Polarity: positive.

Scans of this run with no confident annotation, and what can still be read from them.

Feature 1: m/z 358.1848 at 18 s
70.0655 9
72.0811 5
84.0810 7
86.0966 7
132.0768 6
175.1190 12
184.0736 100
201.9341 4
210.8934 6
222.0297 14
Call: Small ions: 86.0966 C5H12N+, 84.0810 C5H10N+, 70.0655 C4H8N+.

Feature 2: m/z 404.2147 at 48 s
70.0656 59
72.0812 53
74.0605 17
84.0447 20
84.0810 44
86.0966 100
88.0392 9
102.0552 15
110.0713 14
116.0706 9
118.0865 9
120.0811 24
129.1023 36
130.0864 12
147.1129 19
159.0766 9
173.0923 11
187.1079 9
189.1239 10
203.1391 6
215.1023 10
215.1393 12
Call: Candidate ion formulas, none certain: C16H30N5O7+ (100% of fragment height). Small ions: 173.0923 C7H13N2O3+, 159.0766 C6H11N2O3+, 147.1129 C6H15N2O2+, 130.0864 C6H12NO2+, 129.1023 C6H13N2O+, 120.0811 C8H10N+, 118.0865 C5H12NO2+, 116.0706 C5H10NO2+, 110.0713 C5H8N3+, 102.0552 C4H8NO2+, 88.0392 C3H6NO2+, 86.0966 C5H12N+, 84.0810 C5H10N+, 84.0447 C4H6NO+, 74.0605 C3H8NO+, 72.0812 C4H10N+, 70.0656 C4H8N+. Possible markers: 120.0811 (phenylalanine immonium), 86.0966 (leucine or isoleucine immonium), 84.0810 (lysine or pipecolate immonium).

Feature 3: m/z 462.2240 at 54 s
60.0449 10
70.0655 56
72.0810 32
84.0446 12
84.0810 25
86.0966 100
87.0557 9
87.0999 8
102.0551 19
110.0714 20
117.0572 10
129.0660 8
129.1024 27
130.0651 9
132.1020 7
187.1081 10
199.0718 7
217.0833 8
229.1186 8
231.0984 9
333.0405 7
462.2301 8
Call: Candidate ion formulas, none certain: C23H32N3O7+ (90% of fragment height). Top candidate: [M+H]+ of C23H31N3O7. Assuming C23H32N3O7+: assigned ions: 231.0984 C9H15N2O5+, 229.1186 C10H17N2O4+, 199.0718 C8H11N2O4+, 187.1081 C8H15N2O3+, 132.1020 C6H14NO2+, 130.0651 C9H8N+, 129.1024 C6H13N2O+, 129.0660 C5H9N2O2+, 110.0714 C5H8N3+, 102.0551 C4H8NO2+, 87.0557 C3H7N2O+, 86.0966 C5H12N+, 84.0810 C5H10N+, 84.0446 C4H6NO+, 72.0810 C4H10N+, 70.0655 C4H8N+, 60.0449 C2H6NO+.

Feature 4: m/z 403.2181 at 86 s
56.0501 7 C3H6N+
60.0449 9 C2H6NO+
70.0656 57 C4H8N+
72.0812 57 C4H10N+
74.0603 7 C3H8NO+
84.0445 21 C4H6NO+
84.0810 47 C5H10N+
86.0966 100 C5H12N+
87.0559 5 C3H7N2O+
90.0551 9 C3H8NO2+
102.0549 7 C4H8NO2+
110.0715 20 C5H8N3+
116.0710 5 C5H10NO2+
129.1024 39 C6H13N2O+
130.0863 5 C6H12NO2+
143.1181 20 C7H15N2O+
171.1133 5 C8H15N2O2+
173.0919 7 C7H13N2O3+
185.0936 6
189.1237 22 C8H17N2O3+
199.0682 5
201.1234 7 C9H17N2O3+
Call: C17H31N4O7+; most likely C17H30N4O7 as [M+H]+. No structure assigned. A better scan would help confirm this. Estimated probability 0.73.

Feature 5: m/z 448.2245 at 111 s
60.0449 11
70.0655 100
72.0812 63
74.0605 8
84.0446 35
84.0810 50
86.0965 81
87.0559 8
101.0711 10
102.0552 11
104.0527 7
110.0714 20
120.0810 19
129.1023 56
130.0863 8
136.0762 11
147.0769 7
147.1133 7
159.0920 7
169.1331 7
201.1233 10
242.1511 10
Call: Small ions: 159.0920 C10H11N2+, 147.1133 C6H15N2O2+, 147.0769 C5H11N2O3+, 136.0762 C8H10NO+, 130.0863 C6H12NO2+, 129.1023 C6H13N2O+, 120.0810 C8H10N+, 110.0714 C5H8N3+, 102.0552 C4H8NO2+, 101.0711 C4H9N2O+, 87.0559 C3H7N2O+, 86.0965 C5H12N+, 84.0810 C5H10N+, 84.0446 C4H6NO+, 74.0605 C3H8NO+, 72.0812 C4H10N+, 70.0655 C4H8N+, 60.0449 C2H6NO+. Possible markers: 120.0810 (phenylalanine immonium), 110.0714 (histidine immonium), 86.0965 (leucine or isoleucine immonium).

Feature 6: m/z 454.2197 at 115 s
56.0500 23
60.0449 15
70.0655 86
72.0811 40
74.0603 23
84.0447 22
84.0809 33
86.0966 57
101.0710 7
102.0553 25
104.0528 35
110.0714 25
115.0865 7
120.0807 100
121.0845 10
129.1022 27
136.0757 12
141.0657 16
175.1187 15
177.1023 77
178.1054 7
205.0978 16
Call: Candidate ion formulas, none certain: C22H36N3O3S2+ (96% of fragment height). Small ions: 141.0657 C6H9N2O2+, 136.0757 C8H10NO+, 129.1022 C6H13N2O+, 120.0807 C8H10N+, 115.0865 C5H11N2O+, 110.0714 C5H8N3+, 102.0553 C4H8NO2+, 101.0710 C4H9N2O+, 86.0966 C5H12N+, 84.0809 C5H10N+, 84.0447 C4H6NO+, 74.0603 C3H8NO+, 72.0811 C4H10N+, 70.0655 C4H8N+, 60.0449 C2H6NO+, 56.0500 C3H6N+. Possible markers: 120.0807 (phenylalanine immonium), 110.0714 (histidine immonium), 86.0966 (leucine or isoleucine immonium).

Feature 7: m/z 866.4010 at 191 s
70.0655 100 C4H8N+
72.0812 36 C4H10N+
84.0447 18 C4H6NO+
84.0809 36 C5H10N+
86.0966 50 C5H12N+
102.0552 5 C4H8NO2+
110.0715 17 C5H8N3+
116.0710 5 C5H10NO2+
120.0810 93 C8H10N+
129.0662 5 C5H9N2O2+
129.1022 26 C6H13N2O+
130.0866 12 C6H12NO2+
136.0759 35 C8H10NO+
147.1132 12 C6H15N2O2+
159.0776 5
159.0919 36 C10H11N2+
183.1488 5 C10H19N2O+
235.1450 14 C13H19N2O2+
263.1027 18 C13H15N2O4+
320.1235 4 C15H18N3O5+
333.1938 5
371.1939 5
Call: C41H56N9O12+; most likely C41H55N9O12 as [M+H]+. No structure assigned. Class: Polypeptides. Estimated probability 0.88.
Chance of each structure for C41H55N9O12 [M+H]+: CC(=O)NC(C)C(=O)NC(Cc1ccccc1)C(=O)NC(CC(=O)O)C(=O)NCC(=O)NC(C(=O)NC(Cc1c[nH]c2ccccc12)C(=O)NC(CCCCN)C(=O)O)C(C)O (in silico) (0.12); other (0.88)

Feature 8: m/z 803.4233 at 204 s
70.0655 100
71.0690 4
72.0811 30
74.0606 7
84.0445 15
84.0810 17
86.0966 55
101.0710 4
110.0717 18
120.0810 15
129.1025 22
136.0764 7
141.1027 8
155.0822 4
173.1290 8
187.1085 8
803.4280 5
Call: Small ions: 173.1290 C8H17N2O2+, 141.1027 C7H13N2O+, 136.0764 C8H10NO+, 129.1025 C6H13N2O+, 120.0810 C8H10N+, 86.0966 C5H12N+, 84.0810 C5H10N+, 84.0445 C4H6NO+, 74.0606 C3H8NO+, 72.0811 C4H10N+, 70.0655 C4H8N+. Possible markers: 120.0810 (phenylalanine immonium), 86.0966 (leucine or isoleucine immonium), 84.0810 (lysine or pipecolate immonium).

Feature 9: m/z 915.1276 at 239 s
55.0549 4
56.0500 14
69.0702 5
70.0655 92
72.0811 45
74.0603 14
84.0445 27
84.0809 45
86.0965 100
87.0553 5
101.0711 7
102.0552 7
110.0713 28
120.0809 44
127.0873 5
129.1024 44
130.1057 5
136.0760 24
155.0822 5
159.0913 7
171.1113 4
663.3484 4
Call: Small ions: 159.0913 C10H11N2+, 155.0822 C7H11N2O2+, 136.0760 C8H10NO+, 129.1024 C6H13N2O+, 120.0809 C8H10N+, 110.0713 C5H8N3+, 102.0552 C4H8NO2+, 101.0711 C4H9N2O+, 87.0553 C3H7N2O+, 86.0965 C5H12N+, 84.0809 C5H10N+, 84.0445 C4H6NO+, 74.0603 C3H8NO+, 72.0811 C4H10N+, 70.0655 C4H8N+, 69.0702 C5H9+, 56.0500 C3H6N+. Possible markers: 136.0760 (tyrosine immonium), 120.0809 (phenylalanine immonium), 110.0713 (histidine immonium).

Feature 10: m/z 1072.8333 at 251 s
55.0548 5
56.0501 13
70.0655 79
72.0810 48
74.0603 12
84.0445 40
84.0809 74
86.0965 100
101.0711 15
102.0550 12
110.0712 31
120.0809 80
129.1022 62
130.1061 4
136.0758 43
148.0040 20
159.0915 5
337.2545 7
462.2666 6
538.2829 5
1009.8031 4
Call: Small ions: 159.0915 C10H11N2+, 136.0758 C8H10NO+, 129.1022 C6H13N2O+, 120.0809 C8H10N+, 110.0712 C5H8N3+, 102.0550 C4H8NO2+, 101.0711 C4H9N2O+, 86.0965 C5H12N+, 84.0809 C5H10N+, 84.0445 C4H6NO+, 74.0603 C3H8NO+, 72.0810 C4H10N+, 70.0655 C4H8N+, 56.0501 C3H6N+. Possible markers: 136.0758 (tyrosine immonium), 120.0809 (phenylalanine immonium), 110.0712 (histidine immonium).

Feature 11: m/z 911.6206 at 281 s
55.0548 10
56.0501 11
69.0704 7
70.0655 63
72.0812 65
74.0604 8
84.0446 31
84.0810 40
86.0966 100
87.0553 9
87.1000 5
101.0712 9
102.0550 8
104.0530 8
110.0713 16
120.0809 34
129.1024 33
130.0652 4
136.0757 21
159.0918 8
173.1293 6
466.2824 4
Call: Small ions: 159.0918 C10H11N2+, 136.0757 C8H10NO+, 129.1024 C6H13N2O+, 120.0809 C8H10N+, 110.0713 C5H8N3+, 102.0550 C4H8NO2+, 101.0712 C4H9N2O+, 87.0553 C3H7N2O+, 86.0966 C5H12N+, 84.0810 C5H10N+, 84.0446 C4H6NO+, 74.0604 C3H8NO+, 72.0812 C4H10N+, 70.0655 C4H8N+, 69.0704 C5H9+, 56.0501 C3H6N+, 55.0548 C4H7+. Possible markers: 136.0757 (tyrosine immonium), 120.0809 (phenylalanine immonium), 110.0713 (histidine immonium).

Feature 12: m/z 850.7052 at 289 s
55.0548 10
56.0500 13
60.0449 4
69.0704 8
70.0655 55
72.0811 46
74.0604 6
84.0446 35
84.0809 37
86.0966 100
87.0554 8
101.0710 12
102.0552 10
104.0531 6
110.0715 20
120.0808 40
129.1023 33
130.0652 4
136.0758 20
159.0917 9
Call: Small ions: 159.0917 C10H11N2+, 136.0758 C8H10NO+, 129.1023 C6H13N2O+, 120.0808 C8H10N+, 110.0715 C5H8N3+, 102.0552 C4H8NO2+, 101.0710 C4H9N2O+, 87.0554 C3H7N2O+, 86.0966 C5H12N+, 84.0809 C5H10N+, 84.0446 C4H6NO+, 74.0604 C3H8NO+, 72.0811 C4H10N+, 70.0655 C4H8N+, 69.0704 C5H9+, 56.0500 C3H6N+, 55.0548 C4H7+. Possible markers: 136.0758 (tyrosine immonium), 120.0808 (phenylalanine immonium), 110.0715 (histidine immonium).

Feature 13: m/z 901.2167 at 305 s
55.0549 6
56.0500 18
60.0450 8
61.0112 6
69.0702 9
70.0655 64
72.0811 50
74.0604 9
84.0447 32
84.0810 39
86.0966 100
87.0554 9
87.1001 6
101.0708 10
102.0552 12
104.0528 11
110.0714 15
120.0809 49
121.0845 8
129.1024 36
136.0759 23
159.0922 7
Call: Small ions: 159.0922 C10H11N2+, 136.0759 C8H10NO+, 129.1024 C6H13N2O+, 120.0809 C8H10N+, 110.0714 C5H8N3+, 102.0552 C4H8NO2+, 101.0708 C4H9N2O+, 87.0554 C3H7N2O+, 86.0966 C5H12N+, 84.0810 C5H10N+, 84.0447 C4H6NO+, 74.0604 C3H8NO+, 72.0811 C4H10N+, 70.0655 C4H8N+, 69.0702 C5H9+, 60.0450 C2H6NO+, 56.0500 C3H6N+, 55.0549 C4H7+. Possible markers: 136.0759 (tyrosine immonium), 120.0809 (phenylalanine immonium), 86.0966 (leucine or isoleucine immonium).

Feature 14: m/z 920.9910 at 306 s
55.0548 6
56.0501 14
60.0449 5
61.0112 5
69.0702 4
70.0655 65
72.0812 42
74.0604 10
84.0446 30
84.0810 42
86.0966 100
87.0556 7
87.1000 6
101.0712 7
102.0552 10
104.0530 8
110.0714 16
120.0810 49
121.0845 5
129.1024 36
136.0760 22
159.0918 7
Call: Small ions: 159.0918 C10H11N2+, 136.0760 C8H10NO+, 129.1024 C6H13N2O+, 120.0810 C8H10N+, 110.0714 C5H8N3+, 102.0552 C4H8NO2+, 101.0712 C4H9N2O+, 87.0556 C3H7N2O+, 86.0966 C5H12N+, 84.0810 C5H10N+, 84.0446 C4H6NO+, 74.0604 C3H8NO+, 72.0812 C4H10N+, 70.0655 C4H8N+, 56.0501 C3H6N+, 55.0548 C4H7+. Possible markers: 136.0760 (tyrosine immonium), 120.0810 (phenylalanine immonium), 110.0714 (histidine immonium).

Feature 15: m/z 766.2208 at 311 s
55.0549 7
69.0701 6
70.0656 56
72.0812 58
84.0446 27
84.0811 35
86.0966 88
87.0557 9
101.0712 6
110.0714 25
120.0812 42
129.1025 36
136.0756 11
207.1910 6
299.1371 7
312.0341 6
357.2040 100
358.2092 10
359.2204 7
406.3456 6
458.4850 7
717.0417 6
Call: Small ions: 136.0756 C8H10NO+, 129.1025 C6H13N2O+, 120.0812 C8H10N+, 110.0714 C5H8N3+, 101.0712 C4H9N2O+, 87.0557 C3H7N2O+, 86.0966 C5H12N+, 84.0811 C5H10N+, 84.0446 C4H6NO+, 72.0812 C4H10N+, 70.0656 C4H8N+, 69.0701 C5H9+, 55.0549 C4H7+. Possible markers: 120.0812 (phenylalanine immonium), 110.0714 (histidine immonium), 86.0966 (leucine or isoleucine immonium).

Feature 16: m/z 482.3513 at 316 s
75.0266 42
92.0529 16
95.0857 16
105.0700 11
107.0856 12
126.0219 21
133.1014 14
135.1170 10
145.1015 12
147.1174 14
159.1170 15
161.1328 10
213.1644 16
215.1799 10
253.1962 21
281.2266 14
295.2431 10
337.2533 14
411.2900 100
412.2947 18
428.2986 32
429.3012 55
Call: Small ions: 161.1328 C12H17+, 159.1170 C12H15+, 147.1174 C11H15+, 145.1015 C11H13+, 135.1170 C10H15+, 133.1014 C10H13+, 107.0856 C8H11+, 105.0700 C8H9+, 95.0857 C7H11+.

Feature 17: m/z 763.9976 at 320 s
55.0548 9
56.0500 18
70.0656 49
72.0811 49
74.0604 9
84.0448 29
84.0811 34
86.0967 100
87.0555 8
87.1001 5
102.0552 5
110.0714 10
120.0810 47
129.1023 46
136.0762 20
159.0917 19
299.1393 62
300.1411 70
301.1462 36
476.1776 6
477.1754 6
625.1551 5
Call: Small ions: 159.0917 C10H11N2+, 136.0762 C8H10NO+, 129.1023 C6H13N2O+, 120.0810 C8H10N+, 110.0714 C5H8N3+, 87.0555 C3H7N2O+, 86.0967 C5H12N+, 84.0811 C5H10N+, 84.0448 C4H6NO+, 74.0604 C3H8NO+, 72.0811 C4H10N+, 70.0656 C4H8N+, 56.0500 C3H6N+, 55.0548 C4H7+. Possible markers: 159.0917 (tryptophan immonium), 136.0762 (tyrosine immonium), 120.0810 (phenylalanine immonium).

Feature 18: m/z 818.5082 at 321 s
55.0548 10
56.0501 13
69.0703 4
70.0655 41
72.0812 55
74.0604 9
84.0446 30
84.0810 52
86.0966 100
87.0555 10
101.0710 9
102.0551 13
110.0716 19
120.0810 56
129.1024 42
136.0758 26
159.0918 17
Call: Small ions: 159.0918 C10H11N2+, 136.0758 C8H10NO+, 129.1024 C6H13N2O+, 120.0810 C8H10N+, 110.0716 C5H8N3+, 102.0551 C4H8NO2+, 101.0710 C4H9N2O+, 87.0555 C3H7N2O+, 86.0966 C5H12N+, 84.0810 C5H10N+, 84.0446 C4H6NO+, 74.0604 C3H8NO+, 72.0812 C4H10N+, 70.0655 C4H8N+, 56.0501 C3H6N+, 55.0548 C4H7+. Possible markers: 159.0918 (tryptophan immonium), 136.0758 (tyrosine immonium), 120.0810 (phenylalanine immonium).

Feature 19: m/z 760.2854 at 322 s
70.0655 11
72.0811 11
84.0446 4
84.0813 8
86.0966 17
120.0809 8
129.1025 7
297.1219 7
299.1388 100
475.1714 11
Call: Small ions: 129.1025 C6H13N2O+, 120.0809 C8H10N+, 86.0966 C5H12N+, 84.0813 C5H10N+, 72.0811 C4H10N+, 70.0655 C4H8N+.

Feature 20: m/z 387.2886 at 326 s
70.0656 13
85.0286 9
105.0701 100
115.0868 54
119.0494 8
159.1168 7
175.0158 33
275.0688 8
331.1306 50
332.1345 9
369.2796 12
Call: Small ions: 159.1168 C12H15+, 115.0868 C5H11N2O+, 105.0701 C8H9+, 85.0286 C4H5O2+, 70.0656 C4H8N+.

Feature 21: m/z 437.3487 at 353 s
56.9316 6
70.0655 12 C4H8N+
115.0867 7 C5H11N2O+
116.0705 21 C5H10NO2+
158.0927 34 C6H12N3O2+
175.1194 10 C6H15N4O2+
220.9350 5
228.8329 6
250.0363 5
293.6980 6
367.3022 6
378.3006 6 C23H40NO3+ (CH5N3 lost)
437.3483 100 C24H45N4O3+ precursor
Call: Likely the lipid FA 18:2 amide of arginine (C24H44N4O3, [M+H]+). Estimated probability 0.74.

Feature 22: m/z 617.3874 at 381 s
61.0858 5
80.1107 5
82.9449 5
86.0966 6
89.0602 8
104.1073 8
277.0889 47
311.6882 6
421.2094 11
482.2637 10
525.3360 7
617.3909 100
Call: Small ions: 104.1073 C5H14NO+, 89.0602 C4H9O2+, 86.0966 C5H12N+. Possible markers: 104.1073 (choline), 89.0602 (polyethylene glycol unit).
